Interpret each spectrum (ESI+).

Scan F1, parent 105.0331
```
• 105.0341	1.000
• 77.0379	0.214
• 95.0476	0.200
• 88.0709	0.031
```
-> Ion formula C7H5O+; adduct and structure open. A better scan would help confirm this. tR 3.8 min.

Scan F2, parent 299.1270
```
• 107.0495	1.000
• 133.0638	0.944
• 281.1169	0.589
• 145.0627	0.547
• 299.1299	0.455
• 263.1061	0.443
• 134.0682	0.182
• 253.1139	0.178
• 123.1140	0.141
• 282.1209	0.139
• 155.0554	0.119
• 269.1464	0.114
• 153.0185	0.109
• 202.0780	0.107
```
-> Tentatively Enterolactone, O=C1OCC(Cc2cccc(O)c2)C1Cc1cccc(O)c1 (C18H18O4, [M+H]+). Class: Furanoid lignans. tR 3.8 min.
Candidates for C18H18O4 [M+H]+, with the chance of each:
58% Enterolactone, O=C1OCC(Cc2cccc(O)c2)C1Cc1cccc(O)c1
7% 3,4-bis[(4-hydroxyphenyl)methyl]oxolan-2-one, O=C1OCC(Cc2ccc(O)cc2)C1Cc1ccc(O)cc1
35% none of these

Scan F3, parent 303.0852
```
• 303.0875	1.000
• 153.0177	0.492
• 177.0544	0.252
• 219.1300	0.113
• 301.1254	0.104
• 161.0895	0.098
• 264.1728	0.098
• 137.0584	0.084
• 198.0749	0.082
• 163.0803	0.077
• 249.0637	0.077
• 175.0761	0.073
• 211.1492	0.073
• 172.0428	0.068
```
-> Tentative composition C16H15O6+. tR 3.8 min.

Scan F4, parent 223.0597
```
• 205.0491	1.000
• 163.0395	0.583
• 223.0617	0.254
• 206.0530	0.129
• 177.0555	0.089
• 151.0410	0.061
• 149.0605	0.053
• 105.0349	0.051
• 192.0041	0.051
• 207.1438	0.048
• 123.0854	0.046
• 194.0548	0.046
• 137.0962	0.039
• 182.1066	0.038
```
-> Ion C11H11O5+, likely [M+H]+ of C11H10O5; structure open. A better scan would help confirm this. tR 3.8 min.
Candidates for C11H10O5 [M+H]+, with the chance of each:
13% 2-(5-methoxy-3-oxo-1H-2-benzofuran-1-yl)acetic acid, COc1ccc2c(c1)C(=O)OC2CC(=O)O
87% none of these

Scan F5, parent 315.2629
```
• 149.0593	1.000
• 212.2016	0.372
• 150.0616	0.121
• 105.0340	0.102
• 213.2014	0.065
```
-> Ion formula C17H35N2O3+; adduct and structure open. A better scan would help confirm this. tR 3.9 min.
Candidates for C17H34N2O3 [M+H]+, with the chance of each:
48% 2-[3-(decanoylamino)propyl-dimethylazaniumyl]acetate, CCCCCCCCCC(=O)NCCC[N+](C)(C)CC(=O)[O-]
52% none of these

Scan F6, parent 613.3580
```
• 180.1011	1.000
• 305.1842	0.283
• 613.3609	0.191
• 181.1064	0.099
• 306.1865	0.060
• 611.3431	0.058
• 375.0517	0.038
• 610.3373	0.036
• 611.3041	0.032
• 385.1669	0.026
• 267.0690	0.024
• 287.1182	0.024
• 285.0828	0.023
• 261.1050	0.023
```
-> Tentative composition C33H49N4O7+. tR 4.0 min.

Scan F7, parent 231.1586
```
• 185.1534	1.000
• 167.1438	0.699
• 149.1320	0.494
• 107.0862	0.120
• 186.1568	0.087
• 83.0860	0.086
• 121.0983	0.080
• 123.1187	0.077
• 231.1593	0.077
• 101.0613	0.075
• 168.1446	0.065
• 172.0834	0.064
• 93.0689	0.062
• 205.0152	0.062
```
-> Ion C12H23O4+, likely [M+H]+ of C12H22O4; structure open. tR 4.0 min.

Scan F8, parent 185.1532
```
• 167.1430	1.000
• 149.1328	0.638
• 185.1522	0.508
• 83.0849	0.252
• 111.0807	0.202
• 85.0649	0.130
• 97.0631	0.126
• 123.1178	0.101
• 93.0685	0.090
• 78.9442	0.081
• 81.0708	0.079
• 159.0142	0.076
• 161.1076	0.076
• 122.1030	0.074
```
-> Tentatively delta-Undecalactone, CCCCCCC1CCCC(=O)O1 (C11H20O2, [M+H]+). Class: Lactones. A better scan would help confirm this. tR 4.0 min.
Candidates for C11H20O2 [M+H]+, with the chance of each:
54% delta-Undecalactone, CCCCCCC1CCCC(=O)O1
14% CCCCCCC1(C)CCC(=O)O1
5% 5-Hexyl-4-methyldihydrofuran-2(3H)-one, CCCCCCC1OC(=O)CC1C
27% none of these

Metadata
Sample origin: Homo sapiens
MS platform: maXis
Material: feces
Data set: Danone fermentation study
Repository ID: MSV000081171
